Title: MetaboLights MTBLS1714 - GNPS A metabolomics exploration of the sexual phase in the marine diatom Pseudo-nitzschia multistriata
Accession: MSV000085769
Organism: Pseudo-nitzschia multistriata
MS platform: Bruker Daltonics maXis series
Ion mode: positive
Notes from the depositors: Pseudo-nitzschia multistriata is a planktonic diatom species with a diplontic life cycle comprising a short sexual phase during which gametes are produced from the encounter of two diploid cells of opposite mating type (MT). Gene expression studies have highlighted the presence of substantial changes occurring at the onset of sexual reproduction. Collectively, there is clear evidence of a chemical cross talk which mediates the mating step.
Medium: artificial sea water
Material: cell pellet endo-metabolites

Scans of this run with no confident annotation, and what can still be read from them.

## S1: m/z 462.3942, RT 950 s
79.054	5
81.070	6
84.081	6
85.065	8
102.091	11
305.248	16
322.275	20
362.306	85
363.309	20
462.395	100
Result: Best ion formula, uncertain: C29H52NO3+.
Annotated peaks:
  m/z 462.395 C29H52NO3+ (precursor)
  m/z 362.306 C23H40NO2+
  m/z 322.275 C20H36NO2+
  m/z 305.248 C20H33O2+
  m/z 102.091 C5H12NO+
  m/z 85.065 C5H9O+
  m/z 84.081 C5H10N+
  m/z 81.070 C6H9+
  m/z 79.054 C6H7+
Structure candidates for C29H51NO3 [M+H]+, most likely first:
  CCC=CCC=CCC=CCCCCCCCC(=O)OCCN1C(C)(C)CC(O)CC1(C)C (in silico), p=16%
  none of these, p=84%

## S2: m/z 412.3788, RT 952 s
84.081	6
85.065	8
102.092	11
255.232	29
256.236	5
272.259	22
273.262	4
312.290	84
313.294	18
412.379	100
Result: C25H50NO3+; most likely C25H49NO3 as [M+H]+. No structure assigned. Class: Fatty Acyls.
Annotated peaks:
  m/z 412.379 C25H50NO3+ (precursor)
  m/z 312.290 C19H38NO2+
  m/z 272.259 C16H34NO2+
  m/z 255.232 C16H31O2+
  m/z 102.092 C5H12NO+
  m/z 85.065 C5H9O+
  m/z 84.081 C5H10N+
Structure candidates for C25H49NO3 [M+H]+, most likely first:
  CCCCCCCCCCCCCC(=O)OCCN1C(C)(C)CC(O)CC1(C)C (in silico), p=18%
  none of these, p=82%

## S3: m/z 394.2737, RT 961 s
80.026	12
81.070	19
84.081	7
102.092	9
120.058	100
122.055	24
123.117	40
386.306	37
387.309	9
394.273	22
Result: Small ions: 123.117 C9H15+, 102.092 C5H12NO+, 84.081 C5H10N+, 81.070 C6H9+. No formula scored well. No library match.

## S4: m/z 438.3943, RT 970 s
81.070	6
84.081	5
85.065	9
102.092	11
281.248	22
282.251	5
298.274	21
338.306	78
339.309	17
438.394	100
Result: C27H52NO3+; most likely C27H51NO3 as [M+H]+. No structure assigned.
Annotated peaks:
  m/z 438.394 C27H52NO3+ (precursor)
  m/z 338.306 C21H40NO2+
  m/z 298.274 C18H36NO2+
  m/z 281.248 C18H33O2+
  m/z 102.092 C5H12NO+
  m/z 85.065 C5H9O+
  m/z 84.081 C5H10N+
  m/z 81.070 C6H9+

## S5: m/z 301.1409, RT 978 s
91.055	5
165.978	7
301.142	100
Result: The ion is C16H22NaO4+. This ion alone may not settle the call.

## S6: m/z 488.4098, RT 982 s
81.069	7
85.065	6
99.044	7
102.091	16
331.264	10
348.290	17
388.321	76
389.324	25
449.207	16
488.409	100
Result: Best ion formula, uncertain: C31H54NO3+.
Annotated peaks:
  m/z 488.409 C31H54NO3+ (precursor)
  m/z 388.321 C25H42NO2+
  m/z 348.290 C22H38NO2+
  m/z 331.264 C22H35O2+
  m/z 102.091 C5H12NO+
  m/z 99.044 C5H7O2+
  m/z 85.065 C5H9O+
  m/z 81.069 C6H9+
Structure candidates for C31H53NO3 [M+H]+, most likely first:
  CCCCCC=CCC=CCC=CCC=CCCCC(=O)OCCN1C(C)(C)CC(O)CC1(C)C (in silico), p=15%
  none of these, p=85%

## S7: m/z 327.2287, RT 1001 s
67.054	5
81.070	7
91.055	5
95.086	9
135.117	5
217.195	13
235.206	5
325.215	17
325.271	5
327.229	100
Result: Small ions: 135.117 C10H15+, 95.086 C7H11+, 91.055 C7H7+, 81.070 C6H9+, 67.054 C5H7+. Commonly read as 91.055 (benzyl or tropylium), though other structures fit. No formula scored well. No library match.

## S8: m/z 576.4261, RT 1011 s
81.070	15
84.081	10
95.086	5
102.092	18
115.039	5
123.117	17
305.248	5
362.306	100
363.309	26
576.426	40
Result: Tentative formulas, best first: C34H58NO6+, score 0.78. Under C34H58NO6+: peaks explained: 362.306 C23H40NO2+, 305.248 C20H33O2+, 123.117 C9H15+, 115.039 C5H7O3+, 95.086 C7H11+, 81.070 C6H9+. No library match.

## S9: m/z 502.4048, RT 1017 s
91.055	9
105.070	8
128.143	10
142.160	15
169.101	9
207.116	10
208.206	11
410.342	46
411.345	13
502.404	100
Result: Tentative formulas, best first: C35H52NO+, score 0.67. Under C35H52NO+: assigned ions: 410.342 C28H44NO+, 208.206 C14H26N+, 207.116 C16H15+, 169.101 C13H13+, 142.160 C9H20N+, 128.143 C8H18N+, 105.070 C8H9+, 91.055 C7H7+. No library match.

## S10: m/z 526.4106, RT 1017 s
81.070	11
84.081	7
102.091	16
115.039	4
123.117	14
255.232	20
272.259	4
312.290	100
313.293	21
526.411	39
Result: Tentative formulas, best first: C30H56NO6+, score 0.88. Under C30H56NO6+: fragment formulas: 312.290 C19H38NO2+, 255.232 C16H31O2+, 123.117 C9H15+, 81.070 C6H9+. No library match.

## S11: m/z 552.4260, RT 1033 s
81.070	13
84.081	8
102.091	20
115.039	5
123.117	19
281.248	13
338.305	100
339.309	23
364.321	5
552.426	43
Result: Tentative formulas, best first: C32H58NO6+, score 0.80. Under C32H58NO6+: peaks explained: 364.321 C23H42NO2+, 338.305 C21H40NO2+, 281.248 C18H33O2+, 123.117 C9H15+, 115.039 C5H7O3+, 81.070 C6H9+. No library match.

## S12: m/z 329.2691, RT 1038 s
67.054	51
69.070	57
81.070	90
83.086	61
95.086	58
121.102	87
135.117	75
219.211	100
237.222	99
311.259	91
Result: Probably MG 16:1, C19H36O4, as [M+H]+.
Annotated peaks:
  m/z 311.259 C19H35O3+ (loss of H2O)
  m/z 237.222 C16H29O+ (loss of C3H8O3)
  m/z 219.211 C16H27+
  m/z 135.117 C10H15+
  m/z 121.102 C9H13+
  m/z 95.086 C7H11+
  m/z 83.086 C6H11+
  m/z 81.070 C6H9+
  m/z 69.070 C5H9+
  m/z 67.054 C5H7+

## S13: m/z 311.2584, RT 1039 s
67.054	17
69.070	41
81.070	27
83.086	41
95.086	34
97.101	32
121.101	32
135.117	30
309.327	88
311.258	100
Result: The ion is C19H35O3+.
Annotated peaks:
  m/z 311.258 C19H35O3+ (precursor)
  m/z 135.117 C10H15+
  m/z 121.101 C9H13+
  m/z 97.101 C7H13+
  m/z 95.086 C7H11+
  m/z 83.086 C6H11+
  m/z 81.070 C6H9+
  m/z 69.070 C5H9+
  m/z 67.054 C5H7+

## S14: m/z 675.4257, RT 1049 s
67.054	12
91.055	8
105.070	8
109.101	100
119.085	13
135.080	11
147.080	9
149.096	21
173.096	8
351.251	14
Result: [M+H]+ of C42H58O7; a weak lead is CC(=O)OC1CC(C)(C)C(=C=CC(=CC=CC(C)=CC=CC=C(C)C=CC=C(C)C(=O)CC23OC2(C)CC(O)CC3(C)C)CO)C(C)(O)C1 or something close to it. Class: Prenol lipids.
Annotated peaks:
  m/z 173.096 C12H13O+
  m/z 149.096 C10H13O+
  m/z 147.080 C10H11O+
  m/z 135.080 C9H11O+
  m/z 119.085 C9H11+
  m/z 109.101 C8H13+
  m/z 105.070 C8H9+
  m/z 91.055 C7H7+
  m/z 67.054 C5H7+
Structure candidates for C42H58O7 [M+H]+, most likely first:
  CC(=O)OC1CC(C)(C)C(=C=CC(=CC=CC(C)=CC=CC=C(C)C=CC=C(C)C(=O)CC23OC2(C)CC(O)CC3(C)C)CO)C(C)(O)C1, p=26%
  CC(=O)OC1CC(C)(C)C(=C2OC2C(C)=CC=CC(C)=CC=CC=C(C)C=CC=C(C)C(=O)CC23OC2(C)CC(O)CC3(C)C)C(C)(O)C1, p=4%
  none of these, p=70%

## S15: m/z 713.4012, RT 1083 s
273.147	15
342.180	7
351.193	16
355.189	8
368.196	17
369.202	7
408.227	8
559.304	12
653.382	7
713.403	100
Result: Best ion formula, uncertain: C42H58NaO8+.
Annotated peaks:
  m/z 713.403 C42H58NaO8+ (precursor)
  m/z 653.382 C40H54NaO6+ (loss of C2H4O2)
  m/z 559.304 C33H44NaO6+
  m/z 408.227 C24H33NaO4+•
  m/z 368.196 C21H29NaO4+•
  m/z 355.189 C20H28NaO4+
  m/z 351.193 C21H28NaO3+
  m/z 342.180 C19H27NaO4+•
  m/z 273.147 C15H22NaO3+

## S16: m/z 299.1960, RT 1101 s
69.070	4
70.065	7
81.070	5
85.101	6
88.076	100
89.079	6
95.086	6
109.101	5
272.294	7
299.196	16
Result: Small ions: 109.101 C8H13+, 88.076 C4H10NO+, 85.101 C6H13+, 81.070 C6H9+, 70.065 C4H8N+. Tentative formulas, best first: C15H27N2O4+, score 0.31. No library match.

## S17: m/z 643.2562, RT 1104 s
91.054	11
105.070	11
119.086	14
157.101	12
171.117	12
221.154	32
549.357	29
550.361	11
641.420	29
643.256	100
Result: Small ions: 171.117 C13H15+, 157.101 C12H13+, 119.086 C9H11+, 105.070 C8H9+, 91.054 C7H7+. Commonly read as 91.054 (benzyl or tropylium), though other structures fit. No formula scored well. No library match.

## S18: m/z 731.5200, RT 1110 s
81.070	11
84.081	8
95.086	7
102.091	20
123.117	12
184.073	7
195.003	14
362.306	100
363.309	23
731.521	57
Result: Small ions: 123.117 C9H15+, 102.091 C5H12NO+, 95.086 C7H11+, 84.081 C5H10N+, 81.070 C6H9+. No formula scored well. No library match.

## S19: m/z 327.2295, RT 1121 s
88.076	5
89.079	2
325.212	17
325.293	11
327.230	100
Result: The ion is C20H32NaO2+. This ion alone may not settle the call.

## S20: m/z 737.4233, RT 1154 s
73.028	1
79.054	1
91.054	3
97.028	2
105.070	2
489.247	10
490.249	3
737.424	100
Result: Small ions: 105.070 C8H9+, 91.054 C7H7+, 79.054 C6H7+, 73.028 C3H5O2+. Commonly read as 91.054 (benzyl or tropylium), though other structures fit. No formula scored well. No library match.

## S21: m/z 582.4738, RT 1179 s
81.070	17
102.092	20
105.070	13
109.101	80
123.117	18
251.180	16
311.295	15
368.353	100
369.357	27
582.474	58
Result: Best ion formula, uncertain: C34H64NO6+.
Annotated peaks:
  m/z 582.474 C34H64NO6+ (precursor)
  m/z 368.353 C23H46NO2+
  m/z 311.295 C20H39O2+
  m/z 251.180 C19H23+
  m/z 123.117 C9H15+
  m/z 109.101 C8H13+
  m/z 105.070 C8H9+
  m/z 81.070 C6H9+

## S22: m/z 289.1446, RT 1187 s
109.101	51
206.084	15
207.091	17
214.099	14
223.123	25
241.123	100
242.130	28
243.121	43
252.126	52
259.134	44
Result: Probably not a sample metabolite as such: calcium adduct ion, CaC11H25N2O4+.

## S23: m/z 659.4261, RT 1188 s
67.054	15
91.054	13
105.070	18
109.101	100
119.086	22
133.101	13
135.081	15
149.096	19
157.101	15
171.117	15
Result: Small ions: 171.117 C13H15+, 157.101 C12H13+, 149.096 C10H13O+, 135.081 C9H11O+, 133.101 C10H13+, 119.086 C9H11+, 109.101 C8H13+, 105.070 C8H9+, 91.054 C7H7+, 67.054 C5H7+. Tentative formulas, best first: C37H59N2O8+, score 0.15. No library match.

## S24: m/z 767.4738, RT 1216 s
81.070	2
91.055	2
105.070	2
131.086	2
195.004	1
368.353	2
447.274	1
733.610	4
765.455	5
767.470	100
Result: Small ions: 131.086 C10H11+, 105.070 C8H9+, 91.055 C7H7+, 81.070 C6H9+. Commonly read as 91.055 (benzyl or tropylium), though other structures fit. No formula scored well. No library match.

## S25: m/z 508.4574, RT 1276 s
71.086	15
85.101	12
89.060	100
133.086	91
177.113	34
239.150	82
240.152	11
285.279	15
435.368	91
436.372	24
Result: C28H62NO6+; most likely C28H58O6 as [M+NH4]+. No structure assigned. Class: Organooxygen compounds.
Annotated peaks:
  m/z 435.368 C24H51O6+ (loss of C4H11N)
  m/z 239.150 C10H23O6+
  m/z 85.101 C6H13+
  m/z 71.086 C5H11+
Structure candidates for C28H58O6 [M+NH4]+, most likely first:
  2-[2-[2-[2-(2-octadecoxyethoxy)ethoxy]ethoxy]ethoxy]ethanol, CCCCCCCCCCCCCCCCCCOCCOCCOCCOCCOCCO, p=13%
  none of these, p=87%

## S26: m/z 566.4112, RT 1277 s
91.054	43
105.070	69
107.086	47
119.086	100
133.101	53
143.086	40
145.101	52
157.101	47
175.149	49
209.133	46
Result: Small ions: 157.101 C12H13+, 145.101 C11H13+, 143.086 C11H11+, 133.101 C10H13+, 119.086 C9H11+, 107.086 C8H11+, 105.070 C8H9+, 91.054 C7H7+. Commonly read as 91.054 (benzyl or tropylium), though other structures fit. Tentative formulas, best first: C38H52N3O+, score 0.38. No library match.

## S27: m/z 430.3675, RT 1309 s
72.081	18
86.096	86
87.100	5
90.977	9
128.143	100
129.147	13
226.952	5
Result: Best ion formula, uncertain: C28H48NO2+.
Annotated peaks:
  m/z 128.143 C8H18N+
  m/z 86.096 C5H12N+
  m/z 72.081 C4H10N+

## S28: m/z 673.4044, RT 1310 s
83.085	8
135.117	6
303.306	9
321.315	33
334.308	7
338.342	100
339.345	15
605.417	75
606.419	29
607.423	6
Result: Small ions: 135.117 C10H15+, 83.085 C6H11+. No formula scored well. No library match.

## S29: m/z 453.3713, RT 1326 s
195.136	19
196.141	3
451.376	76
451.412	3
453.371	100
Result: C29H50NaO2+; most likely C29H50O2 as [M+Na]+. No structure assigned.

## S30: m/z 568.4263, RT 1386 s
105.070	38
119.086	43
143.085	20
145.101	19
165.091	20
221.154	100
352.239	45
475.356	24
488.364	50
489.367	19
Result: Small ions: 145.101 C11H13+, 119.086 C9H11+, 105.070 C8H9+. No formula scored well. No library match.

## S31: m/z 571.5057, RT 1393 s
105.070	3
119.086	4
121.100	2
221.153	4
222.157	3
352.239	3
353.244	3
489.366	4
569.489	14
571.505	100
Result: Small ions: 119.086 C9H11+, 105.070 C8H9+. Tentative formulas, best first: C33H67N2O5+, score 0.26. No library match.

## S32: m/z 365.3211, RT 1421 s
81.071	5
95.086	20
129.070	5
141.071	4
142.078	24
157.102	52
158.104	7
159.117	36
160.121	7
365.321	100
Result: C27H41+; most likely C27H44O2 as [M+H-2H2O]+. No structure assigned. Class: Steroids and steroid derivatives.
Annotated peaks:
  m/z 365.321 C27H41+ (precursor)
  m/z 159.117 C12H15+
  m/z 157.102 C12H13+
  m/z 142.078 C11H10+•
  m/z 141.071 C11H9+
  m/z 129.070 C10H9+
  m/z 95.086 C7H11+
  m/z 81.071 C6H9+

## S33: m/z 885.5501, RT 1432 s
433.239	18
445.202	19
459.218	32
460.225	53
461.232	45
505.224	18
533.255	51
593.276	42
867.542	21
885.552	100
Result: C55H73N4O6+; most likely C55H72N4O6 as [M+H]+. No structure assigned. Class: Tetrapyrroles and derivatives.
Annotated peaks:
  m/z 885.552 C55H73N4O6+ (precursor)
  m/z 867.542 C55H71N4O5+ (loss of H2O)
  m/z 593.276 C35H37N4O5+
  m/z 533.255 C33H33N4O3+
  m/z 505.224 C31H29N4O3+
  m/z 461.232 C29H33O5+

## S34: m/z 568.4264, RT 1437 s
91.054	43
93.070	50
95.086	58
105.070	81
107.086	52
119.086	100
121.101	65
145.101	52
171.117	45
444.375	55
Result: Small ions: 171.117 C13H15+, 145.101 C11H13+, 121.101 C9H13+, 119.086 C9H11+, 107.086 C8H11+, 105.070 C8H9+, 95.086 C7H11+, 93.070 C7H9+, 91.054 C7H7+. Commonly read as 91.054 (benzyl or tropylium), though other structures fit. Tentative formulas, best first: C38H54N3O+, score 0.35. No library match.
